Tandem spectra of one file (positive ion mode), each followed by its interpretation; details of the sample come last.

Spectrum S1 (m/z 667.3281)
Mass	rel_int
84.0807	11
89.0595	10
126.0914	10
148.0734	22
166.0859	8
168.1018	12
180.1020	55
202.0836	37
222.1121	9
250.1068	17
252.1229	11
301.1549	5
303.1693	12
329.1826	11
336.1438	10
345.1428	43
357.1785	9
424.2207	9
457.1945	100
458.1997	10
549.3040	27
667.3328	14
Small ions: 89.0595 C4H9O2+, 84.0807 C5H10N+. It comes off at 276 s.

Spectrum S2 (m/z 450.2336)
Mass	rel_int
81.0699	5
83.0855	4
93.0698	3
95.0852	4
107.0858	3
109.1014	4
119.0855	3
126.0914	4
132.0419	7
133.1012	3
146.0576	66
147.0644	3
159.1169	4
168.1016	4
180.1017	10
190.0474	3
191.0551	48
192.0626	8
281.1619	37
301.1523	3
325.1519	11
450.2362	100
Small ions: 159.1169 C12H15+, 133.1012 C10H13+, 119.0855 C9H11+, 109.1014 C8H13+, 95.0852 C7H11+, 83.0855 C6H11+, 81.0699 C6H9+. It comes off at 275 s.

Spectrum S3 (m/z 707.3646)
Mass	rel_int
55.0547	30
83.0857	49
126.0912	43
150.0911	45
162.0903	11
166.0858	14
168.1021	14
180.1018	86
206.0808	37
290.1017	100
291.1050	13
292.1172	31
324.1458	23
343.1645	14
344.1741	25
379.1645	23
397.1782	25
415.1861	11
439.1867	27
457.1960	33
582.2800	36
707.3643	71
Small ions: 83.0857 C6H11+, 55.0547 C4H7+. It comes off at 280 s.

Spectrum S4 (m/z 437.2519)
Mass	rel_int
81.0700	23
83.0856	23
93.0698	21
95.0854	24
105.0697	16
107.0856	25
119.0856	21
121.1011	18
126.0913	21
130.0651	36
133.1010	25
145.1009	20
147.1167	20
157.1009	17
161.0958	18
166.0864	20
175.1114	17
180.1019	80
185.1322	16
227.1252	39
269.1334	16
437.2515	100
Small ions: 157.1009 C12H13+, 147.1167 C11H15+, 145.1009 C11H13+, 133.1010 C10H13+, 130.0651 C9H8N+, 121.1011 C9H13+, 119.0856 C9H11+, 107.0856 C8H11+, 105.0697 C8H9+, 95.0854 C7H11+, 93.0698 C7H9+, 83.0856 C6H11+, 81.0700 C6H9+. Possible markers: 130.0651 (indole methylene). It comes off at 269 s.

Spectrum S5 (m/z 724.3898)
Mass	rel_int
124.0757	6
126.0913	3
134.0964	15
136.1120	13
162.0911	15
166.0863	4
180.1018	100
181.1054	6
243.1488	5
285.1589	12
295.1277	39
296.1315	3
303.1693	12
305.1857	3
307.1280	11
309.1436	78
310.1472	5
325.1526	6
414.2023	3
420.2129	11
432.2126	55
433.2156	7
Small ions: 136.1120 C9H14N+, 134.0964 C9H12N+. It comes off at 275 s.

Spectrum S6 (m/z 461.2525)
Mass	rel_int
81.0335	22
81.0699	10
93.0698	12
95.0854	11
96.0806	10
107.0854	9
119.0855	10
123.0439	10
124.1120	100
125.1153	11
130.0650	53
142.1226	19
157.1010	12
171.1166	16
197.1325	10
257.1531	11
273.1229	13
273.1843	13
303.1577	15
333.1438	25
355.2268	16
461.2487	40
The ion is C26H37O7+. A better scan would help confirm this. Some main peaks are unassigned, so the spectrum may be mixed. It comes off at 277 s.

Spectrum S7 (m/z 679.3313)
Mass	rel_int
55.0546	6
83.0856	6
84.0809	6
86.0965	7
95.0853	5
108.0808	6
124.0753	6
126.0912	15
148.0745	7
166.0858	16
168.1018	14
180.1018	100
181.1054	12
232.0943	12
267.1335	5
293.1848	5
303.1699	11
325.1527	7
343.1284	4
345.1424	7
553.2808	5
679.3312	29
Tentative composition C34H48N4NaO9+. This ion alone may not settle the call. (p = 0.57). It comes off at 271 s.
Annotated peaks: 55.0546 C4H7+; 83.0856 C6H11+; 84.0809 C5H10N+; 86.0965 C5H12N+; 95.0853 C7H11+; 108.0808 C7H10N+; 124.0753 C7H10NO+; 126.0912 C7H12NO+; 166.0858 C9H12NO2+; 168.1018 C9H14NO2+; 180.1018 C10H14NO2+; 232.0943 C11H15NNaO3+; 267.1335 C13H19N2O4+; 303.1699 C17H23N2O3+; 679.3312 precursor

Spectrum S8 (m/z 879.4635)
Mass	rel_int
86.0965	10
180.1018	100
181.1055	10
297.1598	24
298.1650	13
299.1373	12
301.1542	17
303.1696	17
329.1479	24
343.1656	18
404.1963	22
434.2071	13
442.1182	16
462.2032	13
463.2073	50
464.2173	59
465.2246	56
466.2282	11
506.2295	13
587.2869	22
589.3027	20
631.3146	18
Small ions: 86.0965 C5H12N+. It comes off at 269 s.

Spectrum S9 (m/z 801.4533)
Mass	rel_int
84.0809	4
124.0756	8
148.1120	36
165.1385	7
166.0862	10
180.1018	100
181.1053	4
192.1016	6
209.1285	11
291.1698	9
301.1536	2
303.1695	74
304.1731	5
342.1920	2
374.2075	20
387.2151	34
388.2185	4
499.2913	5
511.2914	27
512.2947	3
Small ions: 165.1385 C10H17N2+, 148.1120 C10H14N+. It comes off at 269 s.

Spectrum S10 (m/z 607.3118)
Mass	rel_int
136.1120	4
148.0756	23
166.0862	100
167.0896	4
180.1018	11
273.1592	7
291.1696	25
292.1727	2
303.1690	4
Tentative composition C33H43N4O7+. (p = 0.88). It comes off at 271 s.
Annotated peaks: 136.1120 C9H14N+; 148.0756 C9H10NO+; 166.0862 C9H12NO2+; 180.1018 C10H14NO2+; 273.1592 C16H21N2O2+; 291.1696 C16H23N2O3+

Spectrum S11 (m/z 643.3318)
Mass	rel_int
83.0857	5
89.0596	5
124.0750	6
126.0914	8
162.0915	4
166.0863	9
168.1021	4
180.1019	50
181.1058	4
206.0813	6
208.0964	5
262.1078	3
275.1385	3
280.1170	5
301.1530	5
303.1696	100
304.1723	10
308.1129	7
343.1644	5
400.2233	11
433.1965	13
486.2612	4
Tentative composition C28H47N6O11+. The call may need more than this one scan. (p = 0.64). It comes off at 281 s.
Annotated peaks: 83.0857 C6H11+; 89.0596 C4H9O2+; 124.0750 C7H10NO+; 126.0914 C7H12NO+; 166.0863 C9H12NO2+; 180.1019 C10H14NO2+; 206.0813 C11H12NO3+; 208.0964 C11H14NO3+; 280.1170 C14H18NO5+; 303.1696 C17H23N2O3+; 400.2233 C22H30N3O4+; 433.1965 C22H29N2O7+; 486.2612 C26H36N3O6+

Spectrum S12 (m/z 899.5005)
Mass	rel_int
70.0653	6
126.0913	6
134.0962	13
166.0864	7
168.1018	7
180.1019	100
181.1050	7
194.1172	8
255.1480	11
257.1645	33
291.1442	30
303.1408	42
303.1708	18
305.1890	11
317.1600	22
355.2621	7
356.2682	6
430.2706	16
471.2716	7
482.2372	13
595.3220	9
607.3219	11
Small ions: 134.0962 C9H12N+, 70.0653 C4H8N+. It comes off at 274 s.

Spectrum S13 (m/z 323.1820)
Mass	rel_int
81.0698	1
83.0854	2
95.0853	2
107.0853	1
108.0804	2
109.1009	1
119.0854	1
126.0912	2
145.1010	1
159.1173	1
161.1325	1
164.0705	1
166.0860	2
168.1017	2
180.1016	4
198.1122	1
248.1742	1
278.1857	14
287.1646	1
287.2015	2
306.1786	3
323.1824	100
C16H28NaO5+; most likely C16H28O5 as [M+Na]+. No structure assigned. This ion alone may not settle the call. (p = 0.89). It comes off at 278 s.
Annotated peaks: 81.0698 C6H9+; 83.0854 C6H11+; 95.0853 C7H11+; 107.0853 C8H11+; 109.1009 C8H13+; 119.0854 C9H11+; 145.1010 C11H13+; 159.1173 C12H15+; 161.1325 C12H17+; 323.1824 precursor

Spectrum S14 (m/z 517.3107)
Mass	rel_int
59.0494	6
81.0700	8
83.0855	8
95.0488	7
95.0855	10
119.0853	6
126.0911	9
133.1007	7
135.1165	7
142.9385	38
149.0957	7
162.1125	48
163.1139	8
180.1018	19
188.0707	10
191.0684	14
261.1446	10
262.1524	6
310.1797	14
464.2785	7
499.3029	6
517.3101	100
Tentative composition C28H46NaO7+. A better scan would help confirm this. It comes off at 279 s.

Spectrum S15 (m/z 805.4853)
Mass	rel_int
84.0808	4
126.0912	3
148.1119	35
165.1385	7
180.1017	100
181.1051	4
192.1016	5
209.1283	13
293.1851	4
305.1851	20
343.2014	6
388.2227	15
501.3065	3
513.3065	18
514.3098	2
Small ions: 165.1385 C10H17N2+, 148.1119 C10H14N+. It comes off at 277 s.

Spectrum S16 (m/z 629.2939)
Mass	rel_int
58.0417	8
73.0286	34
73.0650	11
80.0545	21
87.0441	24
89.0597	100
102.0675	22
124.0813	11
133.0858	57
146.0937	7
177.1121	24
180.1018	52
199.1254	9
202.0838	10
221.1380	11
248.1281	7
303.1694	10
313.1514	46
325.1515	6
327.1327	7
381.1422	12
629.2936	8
C33H42N4NaO7+; most likely C33H42N4O7 as [M+Na]+. No structure assigned. This ion alone may not settle the call. (p = 0.74). It comes off at 271 s.
Annotated peaks: 73.0286 C3H5O2+; 73.0650 C4H9O+; 87.0441 C4H7O2+; 146.0937 C8H13NNa+; 180.1018 C10H14NO2+; 202.0838 C10H13NNaO2+; 248.1281 C14H18NO3+; 629.2936 precursor

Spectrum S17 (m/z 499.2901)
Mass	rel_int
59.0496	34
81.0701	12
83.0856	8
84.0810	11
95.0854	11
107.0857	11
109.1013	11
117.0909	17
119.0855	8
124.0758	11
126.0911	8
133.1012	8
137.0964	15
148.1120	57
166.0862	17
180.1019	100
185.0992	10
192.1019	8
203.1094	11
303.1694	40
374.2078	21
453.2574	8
Small ions: 148.1120 C10H14N+, 137.0964 C9H13O+, 133.1012 C10H13+, 119.0855 C9H11+, 109.1013 C8H13+, 107.0857 C8H11+, 95.0854 C7H11+, 84.0810 C5H10N+, 83.0856 C6H11+, 81.0701 C6H9+, 59.0496 C3H7O+. It comes off at 273 s.

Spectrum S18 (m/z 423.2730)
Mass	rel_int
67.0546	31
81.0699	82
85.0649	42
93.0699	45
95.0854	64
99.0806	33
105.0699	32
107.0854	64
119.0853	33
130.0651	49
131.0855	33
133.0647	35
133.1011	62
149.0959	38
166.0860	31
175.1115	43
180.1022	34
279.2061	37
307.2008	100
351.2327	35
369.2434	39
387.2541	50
The ion is C24H39O6+. (p = 1.00). It comes off at 270 s.
Annotated peaks: 67.0546 C5H7+; 81.0699 C6H9+; 85.0649 C5H9O+; 93.0699 C7H9+; 95.0854 C7H11+; 99.0806 C6H11O+; 105.0699 C8H9+; 107.0854 C8H11+; 119.0853 C9H11+; 131.0855 C10H11+; 133.0647 C9H9O+; 133.1011 C10H13+; 149.0959 C10H13O+; 175.1115 C12H15O+; 351.2327 C24H31O2+; 369.2434 C24H33O3+; 387.2541 C24H35O4+

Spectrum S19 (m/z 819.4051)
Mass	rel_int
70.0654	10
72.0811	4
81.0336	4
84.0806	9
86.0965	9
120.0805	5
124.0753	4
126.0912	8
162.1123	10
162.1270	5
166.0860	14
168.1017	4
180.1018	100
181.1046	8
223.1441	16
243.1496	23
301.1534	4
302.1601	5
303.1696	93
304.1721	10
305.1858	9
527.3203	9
Small ions: 162.1270 C11H16N+, 86.0965 C5H12N+, 84.0806 C5H10N+, 70.0654 C4H8N+. It comes off at 277 s.

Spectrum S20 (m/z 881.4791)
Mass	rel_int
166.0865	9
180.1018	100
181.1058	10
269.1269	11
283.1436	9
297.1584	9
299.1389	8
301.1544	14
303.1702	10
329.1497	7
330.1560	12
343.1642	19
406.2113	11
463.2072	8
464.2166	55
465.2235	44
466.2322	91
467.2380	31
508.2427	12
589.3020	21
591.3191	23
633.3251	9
Not annotated. It comes off at 268 s.

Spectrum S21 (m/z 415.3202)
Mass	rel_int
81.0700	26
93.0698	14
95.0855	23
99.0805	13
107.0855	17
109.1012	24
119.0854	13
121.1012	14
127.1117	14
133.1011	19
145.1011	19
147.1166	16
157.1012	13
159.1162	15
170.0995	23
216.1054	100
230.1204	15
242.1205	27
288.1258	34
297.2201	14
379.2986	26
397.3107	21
The ion is C27H43O3+. (p = 0.97). It comes off at 280 s.
Annotated peaks: 81.0700 C6H9+; 93.0698 C7H9+; 95.0855 C7H11+; 99.0805 C6H11O+; 107.0855 C8H11+; 109.1012 C8H13+; 119.0854 C9H11+; 121.1012 C9H13+; 127.1117 C8H15O+; 133.1011 C10H13+; 145.1011 C11H13+; 147.1166 C11H15+; 157.1012 C12H13+; 159.1162 C12H15+; 297.2201 C21H29O+; 379.2986 C27H39O+; 397.3107 C27H41O2+

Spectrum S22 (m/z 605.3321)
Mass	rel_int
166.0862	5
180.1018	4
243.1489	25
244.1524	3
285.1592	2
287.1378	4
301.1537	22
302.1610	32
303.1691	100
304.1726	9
Tentative composition C34H45N4O6+. This ion alone may not settle the call. (p = 0.51). It comes off at 275 s.
Annotated peaks: 166.0862 C9H12NO2+; 180.1018 C10H14NO2+; 243.1489 C15H19N2O+; 301.1537 C17H21N2O3+; 302.1610 C14H24NO6+; 303.1691 C17H23N2O3+

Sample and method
Source: Homo sapiens
Mass spectrometer: Q Exactive
Treatment: stored dry (no buffer)
Material: stool
Method: C18 RP UHPLC positive, Q Exactive
Data set: Neurogerm Core buffer-stored samples.
Tags: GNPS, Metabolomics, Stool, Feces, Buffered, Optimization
